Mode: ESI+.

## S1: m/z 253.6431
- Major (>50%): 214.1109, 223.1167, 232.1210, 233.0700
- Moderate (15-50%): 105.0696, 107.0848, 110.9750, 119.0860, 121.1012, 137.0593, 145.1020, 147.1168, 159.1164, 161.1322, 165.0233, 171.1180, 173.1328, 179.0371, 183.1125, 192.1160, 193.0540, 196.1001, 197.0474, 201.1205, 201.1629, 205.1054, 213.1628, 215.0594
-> Unknown. Retention time: 5.8 min.

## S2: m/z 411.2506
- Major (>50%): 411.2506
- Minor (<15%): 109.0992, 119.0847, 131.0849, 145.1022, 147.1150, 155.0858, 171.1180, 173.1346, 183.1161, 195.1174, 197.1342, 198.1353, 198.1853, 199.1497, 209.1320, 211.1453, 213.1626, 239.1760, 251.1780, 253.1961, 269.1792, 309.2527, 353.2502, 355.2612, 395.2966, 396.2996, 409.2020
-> Best ion formula, uncertain: C24H36NaO4+. Retention time: 5.8 min.

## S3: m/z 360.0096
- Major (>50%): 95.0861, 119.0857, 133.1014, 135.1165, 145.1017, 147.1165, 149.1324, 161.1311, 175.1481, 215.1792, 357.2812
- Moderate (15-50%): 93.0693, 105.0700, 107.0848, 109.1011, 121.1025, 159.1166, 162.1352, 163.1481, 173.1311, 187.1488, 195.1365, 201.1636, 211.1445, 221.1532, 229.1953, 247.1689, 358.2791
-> By mass alone: 159.1166 C12H15+, 149.1324 C11H17+, 147.1165 C11H15+, 145.1017 C11H13+, 135.1165 C10H15+, 133.1014 C10H13+, 119.0857 C9H11+, 109.1011 C8H13+, 107.0848 C8H11+, 105.0700 C8H9+, 95.0861 C7H11+, 93.0693 C7H9+. Retention time: 6.0 min.

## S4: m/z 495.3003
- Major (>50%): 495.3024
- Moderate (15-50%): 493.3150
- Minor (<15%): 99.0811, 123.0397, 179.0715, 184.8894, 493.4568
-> Best ion formula, uncertain: C33H39N2O2+. A better scan would help confirm this. Retention time: 9.3 min.

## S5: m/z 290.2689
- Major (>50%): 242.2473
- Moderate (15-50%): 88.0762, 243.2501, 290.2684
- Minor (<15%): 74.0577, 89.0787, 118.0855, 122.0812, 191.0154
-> Best ion formula, uncertain: C16H36NO3+. Retention time: 5.3 min.
Annotated peaks: 88.0762 C4H10NO+ | 118.0855 C5H12NO2+ | 122.0812 C4H12NO3+ | 242.2473 C15H32NO+ | 290.2684 C16H36NO3+ (precursor)
Candidates for C16H36NO3 [M]+, with the chance of each: dodecyl-hydroxy-bis(2-hydroxyethyl)azanium, CCCCCCCCCCCC[N+](O)(CCO)CCO (43%) | not listed (57%)

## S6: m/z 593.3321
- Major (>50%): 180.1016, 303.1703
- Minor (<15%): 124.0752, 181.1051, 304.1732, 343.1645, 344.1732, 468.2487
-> Tentatively Urobilinogen, CCC1=C(C)C(Cc2[nH]c(Cc3[nH]c(CC4NC(=O)C(C)=C4CC)c(C)c3CCC(=O)O)c(CCC(=O)O)c2C)NC1=O (C33H44N4O6, [M+H]+). Likely class: Tetrapyrroles and derivatives. Retention time: 5.4 min.
Annotated peaks: 124.0752 C7H10NO+ | 180.1016 C10H14NO2+ | 303.1703 C17H23N2O3+ | 343.1645 C19H23N2O4+ | 344.1732 C19H24N2O4+• | 468.2487 C26H34N3O5+
Candidates for C33H44N4O6 [M+H]+, with the chance of each: Urobilinogen, CCC1=C(C)C(Cc2[nH]c(Cc3[nH]c(CC4NC(=O)C(C)=C4CC)c(C)c3CCC(=O)O)c(CCC(=O)O)c2C)NC1=O (65%) | CCC1=C(C)C(Cc2[nH]c(Cc3[nH]c(CC4NC(=O)C(CC)=C4C)c(C)c3CCC(=O)O)c(CCC(=O)O)c2C)NC1=O (6%) | not listed (29%)

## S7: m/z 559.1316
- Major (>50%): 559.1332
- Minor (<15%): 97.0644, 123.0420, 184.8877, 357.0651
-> Ion C25H27N4O7S2+, likely [M+H]+ of C25H26N4O7S2; structure open. A better scan would help confirm this. Retention time: 8.5 min.
Annotated peaks: 97.0644 C6H9O+ | 123.0420 C5H5N3O+• | 357.0651 C16H13N4O4S+ | 559.1332 C25H27N4O7S2+ (precursor)
Candidates for C25H26N4O7S2 [M+H]+, with the chance of each: COc1cccc(C=NNC(=O)C2CN(S(=O)(=O)c3ccccc3)CCN2S(=O)(=O)c2ccccc2)c1O (26%) | COc1cc(C=NNC(=O)C2CN(S(=O)(=O)c3ccccc3)CCN2S(=O)(=O)c2ccccc2)ccc1O (7%) | not listed (67%)

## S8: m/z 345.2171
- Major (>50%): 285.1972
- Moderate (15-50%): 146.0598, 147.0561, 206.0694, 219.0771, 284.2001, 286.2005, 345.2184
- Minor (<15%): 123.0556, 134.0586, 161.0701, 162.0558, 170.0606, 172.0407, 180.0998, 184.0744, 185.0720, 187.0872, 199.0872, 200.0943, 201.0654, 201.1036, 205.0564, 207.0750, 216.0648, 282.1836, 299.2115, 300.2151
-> Ion C20H29N2O3+, likely [M+H]+ of C20H28N2O3; structure open. Retention time: 5.4 min.
Annotated peaks: 123.0556 C6H7N2O+ | 146.0598 C9H8NO+ | 161.0701 C9H9N2O+ | 170.0606 C11H8NO+ | 187.0872 C11H11N2O+ | 199.0872 C12H11N2O+ | 201.0654 C11H9N2O2+ | 216.0648 C12H10NO3+ | 219.0771 C11H11N2O3+ | 282.1836 C19H24NO+ | 284.2001 C19H26NO+ | 285.1972 C18H25N2O+ | 299.2115 C19H27N2O+ | 345.2184 C20H29N2O3+ (precursor)

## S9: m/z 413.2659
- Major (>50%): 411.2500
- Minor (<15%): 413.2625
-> Composition C24H38NaO4+; not identified further. A better scan would help confirm this. Retention time: 5.8 min.

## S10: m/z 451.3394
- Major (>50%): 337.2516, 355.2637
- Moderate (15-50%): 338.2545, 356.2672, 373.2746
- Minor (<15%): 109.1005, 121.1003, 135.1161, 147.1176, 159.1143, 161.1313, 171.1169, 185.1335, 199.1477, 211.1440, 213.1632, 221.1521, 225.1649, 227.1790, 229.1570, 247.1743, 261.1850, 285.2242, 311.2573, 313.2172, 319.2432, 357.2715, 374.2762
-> By mass alone: 135.1161 C10H15+, 121.1003 C9H13+. Retention time: 6.1 min.

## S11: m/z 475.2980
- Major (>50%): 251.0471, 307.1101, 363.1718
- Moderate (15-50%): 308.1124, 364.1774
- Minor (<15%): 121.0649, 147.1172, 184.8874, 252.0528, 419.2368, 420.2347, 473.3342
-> Ion C28H44O4P+, likely [M+H]+ of C28H43O4P; structure open. Likely class: Organic phosphoric acids and derivatives. Retention time: 8.4 min.
Annotated peaks: 121.0649 C8H9O+ | 147.1172 C11H15+ | 251.0471 C12H12O4P+ | 307.1101 C16H20O4P+ | 363.1718 C20H28O4P+
Candidates for C28H43O4P [M+H]+, with the chance of each: bis(2,4-ditert-butylphenyl) hydrogen phosphate, CC(C)(C)c1ccc(OP(=O)(O)Oc2ccc(C(C)(C)C)cc2C(C)(C)C)c(C(C)(C)C)c1 (30%) | bis(2,6-ditert-butylphenyl) hydrogen phosphate, CC(C)(C)c1cccc(C(C)(C)C)c1OP(=O)(O)Oc1c(C(C)(C)C)cccc1C(C)(C)C (7%) | CC(C)(C)CC(C)(C)c1ccc(OP(=O)(O)Oc2ccc(C(C)(C)CC(C)(C)C)cc2)cc1 (4%) | bis(3,5-ditert-butylphenyl) hydrogen phosphate, CC(C)(C)c1cc(OP(=O)(O)Oc2cc(C(C)(C)C)cc(C(C)(C)C)c2)cc(C(C)(C)C)c1 (3%) | not listed (56%)

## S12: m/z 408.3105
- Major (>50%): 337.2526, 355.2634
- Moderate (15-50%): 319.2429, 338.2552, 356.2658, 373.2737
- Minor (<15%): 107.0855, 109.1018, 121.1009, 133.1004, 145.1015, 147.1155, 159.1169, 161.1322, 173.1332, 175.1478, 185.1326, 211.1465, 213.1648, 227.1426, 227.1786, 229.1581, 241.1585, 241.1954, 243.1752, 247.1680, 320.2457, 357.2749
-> [M+NH4]+ of C24H38O4; a weak lead is 7alpha-hydroxy-3-oxo-5beta-cholan-24-oate, CC(CCC(=O)O)C1CCC2C3C(O)CC4CC(=O)CCC4(C)C3CCC12C or something close to it. Likely class: Steroids and steroid derivatives. Retention time: 6.1 min.
Annotated peaks: 107.0855 C8H11+ | 109.1018 C8H13+ | 121.1009 C9H13+ | 133.1004 C10H13+ | 145.1015 C11H13+ | 159.1169 C12H15+ | 161.1322 C12H17+ | 173.1332 C13H17+ | 175.1478 C13H19+ | 185.1326 C14H17+ | 247.1680 C16H23O2+ | 319.2429 C24H31+ | 337.2526 C24H33O+ | 355.2634 C24H35O2+ | 373.2737 C24H37O3+
Candidates for C24H38O4 [M+NH4]+, with the chance of each: 7alpha-hydroxy-3-oxo-5beta-cholan-24-oate, CC(CCC(=O)O)C1CCC2C3C(O)CC4CC(=O)CCC4(C)C3CCC12C (41%) | 12alpha-hydroxy-3-oxo-5beta-cholan-24-oate, CC(CCC(=O)O)C1CCC2C3CCC4CC(=O)CCC4(C)C3CC(O)C12C (24%) | 3beta-Hydroxy-11-oxo-5beta-cholan-24-oic Acid, CC(CCC(=O)O)C1CCC2C3CCC4CC(O)CCC4(C)C3C(=O)CC12C (6%) | CC(CCC(=O)O)C1CCC2C3CC(=O)C4CC(O)CCC4(C)C3CCC12C (5%) | not listed (24%)

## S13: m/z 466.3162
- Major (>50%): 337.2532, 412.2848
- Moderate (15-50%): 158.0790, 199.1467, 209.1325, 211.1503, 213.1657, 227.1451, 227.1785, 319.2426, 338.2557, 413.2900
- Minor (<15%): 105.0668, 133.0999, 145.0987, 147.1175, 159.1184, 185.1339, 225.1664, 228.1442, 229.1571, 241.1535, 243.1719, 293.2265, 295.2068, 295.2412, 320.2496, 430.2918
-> Best ion formula, uncertain: C26H44NO6+. This ion alone may not settle the call. Retention time: 4.8 min.
Annotated peaks: 147.1175 C11H15+ | 209.1325 C16H17+ | 227.1785 C17H23+ | 319.2426 C24H31+ | 320.2496 C24H32+• | 337.2532 C24H33O+ | 412.2848 C26H38NO3+

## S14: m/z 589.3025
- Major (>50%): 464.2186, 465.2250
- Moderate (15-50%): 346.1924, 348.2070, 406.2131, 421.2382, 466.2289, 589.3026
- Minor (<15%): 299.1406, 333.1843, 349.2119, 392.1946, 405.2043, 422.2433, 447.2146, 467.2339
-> Ion C33H41N4O6+, likely [M+H]+ of C33H40N4O6; structure open. Retention time: 4.7 min.
Annotated peaks: 333.1843 C23H25O2+ | 348.2070 C22H26N3O+ | 406.2131 C24H28N3O3+ | 464.2186 C26H30N3O5+ | 589.3026 C33H41N4O6+ (precursor)
Candidates for C33H40N4O6 [M+H]+, with the chance of each: CC=C1C(=CC2=NC(=Cc3[nH]c(CC4NC(=O)C(CC)=C4C)c(C)c3CCC(=O)O)C(CCC(=O)O)=C2C)NC(=O)C1C (in silico) (13%) | not listed (87%)

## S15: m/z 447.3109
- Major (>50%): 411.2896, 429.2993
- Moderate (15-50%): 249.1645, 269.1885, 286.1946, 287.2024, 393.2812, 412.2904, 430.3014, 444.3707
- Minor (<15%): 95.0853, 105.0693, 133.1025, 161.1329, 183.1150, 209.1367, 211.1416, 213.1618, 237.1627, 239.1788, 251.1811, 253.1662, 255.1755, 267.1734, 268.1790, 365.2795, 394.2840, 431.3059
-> Composition C27H43O5+; not identified further. Retention time: 5.6 min.

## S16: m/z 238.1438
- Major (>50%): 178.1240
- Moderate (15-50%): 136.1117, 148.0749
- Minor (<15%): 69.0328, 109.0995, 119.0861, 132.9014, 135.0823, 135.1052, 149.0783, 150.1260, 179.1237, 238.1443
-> Composition C13H20NO3+; not identified further. A better scan would help confirm this. Retention time: 5.0 min.

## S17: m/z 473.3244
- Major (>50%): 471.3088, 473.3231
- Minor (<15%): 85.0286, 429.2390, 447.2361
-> Composition C27H46NaO5+; not identified further. A better scan would help confirm this. Retention time: 6.2 min.

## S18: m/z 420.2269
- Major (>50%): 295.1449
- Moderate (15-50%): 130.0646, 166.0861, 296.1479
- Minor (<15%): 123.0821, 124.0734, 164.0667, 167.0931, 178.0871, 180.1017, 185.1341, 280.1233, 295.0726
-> Best ion formula, uncertain: C25H30N3O3+. Retention time: 5.1 min.
Annotated peaks: 130.0646 C9H8N+ | 166.0861 C9H12NO2+ | 180.1017 C10H14NO2+ | 295.1449 C18H19N2O2+

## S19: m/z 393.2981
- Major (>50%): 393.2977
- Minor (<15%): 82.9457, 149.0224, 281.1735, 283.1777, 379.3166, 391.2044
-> Best ion formula, uncertain: C22H42NaO4+. A better scan would help confirm this. Retention time: 9.2 min.

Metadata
Organism: Acinonyx jubatus
Acquired on: maXis
Study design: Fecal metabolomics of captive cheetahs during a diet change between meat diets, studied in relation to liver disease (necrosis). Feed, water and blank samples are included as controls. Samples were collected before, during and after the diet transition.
Run details: time: DAY 12; material: feces; health: healthy; method: C18 positive ESI maXis; treatment: diet change to new meat diet
Project: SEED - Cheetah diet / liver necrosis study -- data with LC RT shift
